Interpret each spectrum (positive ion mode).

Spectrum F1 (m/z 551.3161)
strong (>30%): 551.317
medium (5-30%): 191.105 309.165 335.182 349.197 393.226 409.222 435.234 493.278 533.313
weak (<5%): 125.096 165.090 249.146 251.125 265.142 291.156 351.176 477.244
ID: Small ions: 125.096 C8H13O+. No confident formula. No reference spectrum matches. Retention 3.9 min.

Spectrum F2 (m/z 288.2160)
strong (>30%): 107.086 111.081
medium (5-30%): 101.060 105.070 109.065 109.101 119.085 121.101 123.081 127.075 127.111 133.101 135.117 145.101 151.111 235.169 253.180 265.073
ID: Small ions: 127.111 C8H15O+, 127.075 C7H11O2+, 111.081 C7H11O+, 109.101 C8H13+, 101.060 C5H9O2+. No confident formula. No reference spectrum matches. Retention 4.0 min.

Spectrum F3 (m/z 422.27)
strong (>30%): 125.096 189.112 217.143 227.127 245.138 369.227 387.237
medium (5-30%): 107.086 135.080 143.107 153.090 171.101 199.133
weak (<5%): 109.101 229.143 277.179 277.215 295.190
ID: Small ions: 143.107 C8H15O2+, 125.096 C8H13O+, 107.086 C8H11+. No confident formula. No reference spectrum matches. Retention 3.8 min.

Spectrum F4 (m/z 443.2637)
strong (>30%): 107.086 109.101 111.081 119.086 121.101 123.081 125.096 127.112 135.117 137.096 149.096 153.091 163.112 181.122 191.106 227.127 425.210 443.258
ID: Small ions: 163.112 C11H15O+, 149.096 C10H13O+, 137.096 C9H13O+, 135.117 C10H15+, 127.112 C8H15O+, 125.096 C8H13O+, 123.081 C8H11O+, 119.086 C9H11+, 111.081 C7H11O+, 109.101 C8H13+, 107.086 C8H11+. No confident formula. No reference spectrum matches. Retention 3.9 min.

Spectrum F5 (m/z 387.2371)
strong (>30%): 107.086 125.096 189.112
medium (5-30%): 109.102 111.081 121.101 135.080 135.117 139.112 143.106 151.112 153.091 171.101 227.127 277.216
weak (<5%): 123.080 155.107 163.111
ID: Small ions: 151.112 C10H15O+, 139.112 C9H15O+, 135.117 C10H15+, 135.080 C9H11O+, 125.096 C8H13O+, 111.081 C7H11O+, 109.102 C8H13+, 107.086 C8H11+. No confident formula. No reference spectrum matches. Retention 3.9 min.

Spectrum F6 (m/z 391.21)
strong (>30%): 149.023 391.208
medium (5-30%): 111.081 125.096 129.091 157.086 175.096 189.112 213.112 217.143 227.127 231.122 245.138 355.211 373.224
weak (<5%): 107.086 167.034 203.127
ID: Small ions: 157.086 C8H13O3+, 129.091 C7H13O2+, 125.096 C8H13O+, 111.081 C7H11O+. No confident formula. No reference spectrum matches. Retention 3.6 min.

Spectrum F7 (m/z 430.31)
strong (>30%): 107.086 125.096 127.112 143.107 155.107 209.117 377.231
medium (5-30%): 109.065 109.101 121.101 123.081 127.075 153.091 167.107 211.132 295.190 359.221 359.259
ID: Small ions: 155.107 C9H15O2+, 143.107 C8H15O2+, 127.112 C8H15O+, 127.075 C7H11O2+, 125.096 C8H13O+, 123.081 C8H11O+, 109.101 C8H13+, 109.065 C7H9O+, 107.086 C8H11+. No confident formula. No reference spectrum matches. Retention 3.7 min.

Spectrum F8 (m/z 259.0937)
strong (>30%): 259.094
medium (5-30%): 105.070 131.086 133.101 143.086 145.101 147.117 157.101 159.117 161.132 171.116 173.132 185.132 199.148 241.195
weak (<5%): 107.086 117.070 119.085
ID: Small ions: 159.117 C12H15+, 157.101 C12H13+, 147.117 C11H15+, 145.101 C11H13+, 143.086 C11H11+, 133.101 C10H13+, 131.086 C10H11+, 119.085 C9H11+, 117.070 C9H9+, 107.086 C8H11+, 105.070 C8H9+. No confident formula. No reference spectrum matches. Retention 3.8 min.

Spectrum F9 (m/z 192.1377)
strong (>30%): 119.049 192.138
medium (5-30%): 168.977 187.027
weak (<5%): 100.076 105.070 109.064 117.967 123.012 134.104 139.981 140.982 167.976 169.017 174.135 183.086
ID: No confident formula. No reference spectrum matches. Retention 3.7 min.

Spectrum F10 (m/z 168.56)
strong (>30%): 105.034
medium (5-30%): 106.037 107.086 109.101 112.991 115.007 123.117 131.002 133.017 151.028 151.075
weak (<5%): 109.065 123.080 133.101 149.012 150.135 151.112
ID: No confident formula. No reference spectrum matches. Retention 3.6 min.

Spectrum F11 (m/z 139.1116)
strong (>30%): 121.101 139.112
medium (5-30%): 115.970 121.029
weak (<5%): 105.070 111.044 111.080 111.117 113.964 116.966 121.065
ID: Small ions: 111.117 C8H15+, 111.080 C7H11O+. No confident formula. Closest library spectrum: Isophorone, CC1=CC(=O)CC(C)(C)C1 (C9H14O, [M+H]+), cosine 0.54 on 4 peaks; too weak to name it. Retention 4.0 min.

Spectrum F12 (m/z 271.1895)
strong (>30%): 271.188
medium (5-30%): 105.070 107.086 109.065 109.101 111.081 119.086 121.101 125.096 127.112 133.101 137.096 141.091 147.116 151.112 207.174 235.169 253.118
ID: Small ions: 151.112 C10H15O+, 141.091 C8H13O2+, 137.096 C9H13O+, 127.112 C8H15O+, 125.096 C8H13O+, 111.081 C7H11O+, 109.101 C8H13+, 109.065 C7H9O+, 107.086 C8H11+. No confident formula. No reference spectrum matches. Retention 3.9 min.

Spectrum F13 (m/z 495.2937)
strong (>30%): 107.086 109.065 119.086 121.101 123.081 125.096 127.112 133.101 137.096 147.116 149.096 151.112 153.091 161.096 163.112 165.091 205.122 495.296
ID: Small ions: 163.112 C11H15O+, 151.112 C10H15O+, 147.116 C11H15+, 133.101 C10H13+, 127.112 C8H15O+, 125.096 C8H13O+, 123.081 C8H11O+, 119.086 C9H11+, 109.065 C7H9O+, 107.086 C8H11+. No confident formula. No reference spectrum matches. Retention 3.9 min.

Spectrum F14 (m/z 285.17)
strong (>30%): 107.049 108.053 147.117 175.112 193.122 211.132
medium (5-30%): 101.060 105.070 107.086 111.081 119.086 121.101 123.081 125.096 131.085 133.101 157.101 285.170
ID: Small ions: 147.117 C11H15+, 133.101 C10H13+, 125.096 C8H13O+, 123.081 C8H11O+, 119.086 C9H11+, 111.081 C7H11O+, 107.086 C8H11+, 107.049 C7H7O+, 105.070 C8H9+, 101.060 C5H9O2+. No confident formula. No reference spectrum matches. Retention 3.8 min.

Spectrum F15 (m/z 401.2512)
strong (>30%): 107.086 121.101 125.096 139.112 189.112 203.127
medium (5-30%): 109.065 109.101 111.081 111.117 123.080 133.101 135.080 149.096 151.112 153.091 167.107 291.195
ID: Small ions: 151.112 C10H15O+, 149.096 C10H13O+, 139.112 C9H15O+, 135.080 C9H11O+, 133.101 C10H13+, 125.096 C8H13O+, 123.080 C8H11O+, 111.117 C8H15+, 111.081 C7H11O+, 109.101 C8H13+, 109.065 C7H9O+, 107.086 C8H11+. No confident formula. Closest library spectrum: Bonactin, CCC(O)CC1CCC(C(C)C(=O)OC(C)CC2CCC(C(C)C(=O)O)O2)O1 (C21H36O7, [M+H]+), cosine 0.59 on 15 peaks; too weak to name it. Retention 4.0 min.

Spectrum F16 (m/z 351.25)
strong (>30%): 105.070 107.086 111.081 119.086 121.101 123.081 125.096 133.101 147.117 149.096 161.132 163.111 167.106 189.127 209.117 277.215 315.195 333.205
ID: Small ions: 149.096 C10H13O+, 147.117 C11H15+, 133.101 C10H13+, 125.096 C8H13O+, 123.081 C8H11O+, 119.086 C9H11+, 111.081 C7H11O+, 107.086 C8H11+, 105.070 C8H9+. No confident formula. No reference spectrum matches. Retention 3.6 min.

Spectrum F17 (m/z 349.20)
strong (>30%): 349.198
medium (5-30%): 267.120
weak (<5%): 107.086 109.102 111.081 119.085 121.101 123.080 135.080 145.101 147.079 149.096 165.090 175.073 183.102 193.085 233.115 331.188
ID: Small ions: 149.096 C10H13O+, 145.101 C11H13+, 135.080 C9H11O+, 119.085 C9H11+, 111.081 C7H11O+, 109.102 C8H13+, 107.086 C8H11+. No confident formula. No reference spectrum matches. Retention 3.7 min.

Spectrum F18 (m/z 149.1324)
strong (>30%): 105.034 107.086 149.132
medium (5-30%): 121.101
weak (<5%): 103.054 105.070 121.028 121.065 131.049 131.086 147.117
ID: Small ions: 107.086 C8H11+. No confident formula. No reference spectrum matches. Retention 3.7 min.

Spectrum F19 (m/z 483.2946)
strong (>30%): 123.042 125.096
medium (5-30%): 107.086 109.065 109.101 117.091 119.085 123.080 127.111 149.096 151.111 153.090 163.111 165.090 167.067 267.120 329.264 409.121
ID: Small ions: 149.096 C10H13O+, 125.096 C8H13O+, 119.085 C9H11+, 117.091 C6H13O2+, 109.101 C8H13+, 109.065 C7H9O+, 107.086 C8H11+. No confident formula. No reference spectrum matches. Retention 3.9 min.

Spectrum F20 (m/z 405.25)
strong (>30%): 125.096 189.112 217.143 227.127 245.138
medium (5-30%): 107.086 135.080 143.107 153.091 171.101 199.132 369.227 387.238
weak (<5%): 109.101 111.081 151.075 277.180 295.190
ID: Small ions: 171.101 C9H15O3+, 143.107 C8H15O2+, 135.080 C9H11O+, 125.096 C8H13O+, 107.086 C8H11+. No confident formula. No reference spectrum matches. Retention 3.7 min.

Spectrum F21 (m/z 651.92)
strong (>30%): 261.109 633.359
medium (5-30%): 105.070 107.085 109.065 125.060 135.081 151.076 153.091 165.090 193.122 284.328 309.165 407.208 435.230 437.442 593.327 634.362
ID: Small ions: 151.076 C9H11O2+, 135.081 C9H11O+, 125.060 C7H9O2+, 109.065 C7H9O+, 107.085 C8H11+, 105.070 C8H9+. No confident formula. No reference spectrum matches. Retention 3.6 min.

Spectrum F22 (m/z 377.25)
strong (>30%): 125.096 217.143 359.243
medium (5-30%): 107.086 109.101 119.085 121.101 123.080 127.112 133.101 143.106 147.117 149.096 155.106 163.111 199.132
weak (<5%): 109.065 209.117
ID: Small ions: 163.111 C11H15O+, 155.106 C9H15O2+, 149.096 C10H13O+, 147.117 C11H15+, 143.106 C8H15O2+, 133.101 C10H13+, 127.112 C8H15O+, 125.096 C8H13O+, 123.080 C8H11O+, 119.085 C9H11+, 109.101 C8H13+, 107.086 C8H11+. No confident formula. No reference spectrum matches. Retention 3.6 min.

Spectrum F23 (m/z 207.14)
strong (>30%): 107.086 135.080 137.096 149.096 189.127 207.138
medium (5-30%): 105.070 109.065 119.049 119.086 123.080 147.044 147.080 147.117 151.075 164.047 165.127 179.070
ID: Small ions: 119.086 C9H11+, 109.065 C7H9O+, 107.086 C8H11+, 105.070 C8H9+. No confident formula. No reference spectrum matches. Retention 3.8 min.

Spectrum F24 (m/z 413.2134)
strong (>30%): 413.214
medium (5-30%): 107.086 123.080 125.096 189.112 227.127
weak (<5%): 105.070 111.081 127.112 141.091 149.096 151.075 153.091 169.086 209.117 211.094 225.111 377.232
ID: Small ions: 149.096 C10H13O+, 127.112 C8H15O+, 125.096 C8H13O+, 123.080 C8H11O+, 111.081 C7H11O+, 107.086 C8H11+, 105.070 C8H9+. No confident formula. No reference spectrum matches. Retention 3.6 min.

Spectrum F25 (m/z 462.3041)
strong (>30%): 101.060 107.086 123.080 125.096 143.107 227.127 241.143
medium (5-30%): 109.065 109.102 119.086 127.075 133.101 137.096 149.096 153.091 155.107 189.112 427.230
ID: Small ions: 155.107 C9H15O2+, 143.107 C8H15O2+, 133.101 C10H13+, 127.075 C7H11O2+, 125.096 C8H13O+, 123.080 C8H11O+, 119.086 C9H11+, 109.102 C8H13+, 109.065 C7H9O+, 107.086 C8H11+, 101.060 C5H9O2+. No confident formula. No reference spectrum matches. Retention 4.0 min.

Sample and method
The study covers: Homo sapiens, Felis catus
MS platform: qExactive
Preparation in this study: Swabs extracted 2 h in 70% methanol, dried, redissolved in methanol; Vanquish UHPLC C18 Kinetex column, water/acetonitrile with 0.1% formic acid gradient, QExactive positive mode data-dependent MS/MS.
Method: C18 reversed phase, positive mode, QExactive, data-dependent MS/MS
Extract: 70% methanol swab extract
Data set: Fermentation Festival Samples GNPS
Keywords: Fermentation
Accession: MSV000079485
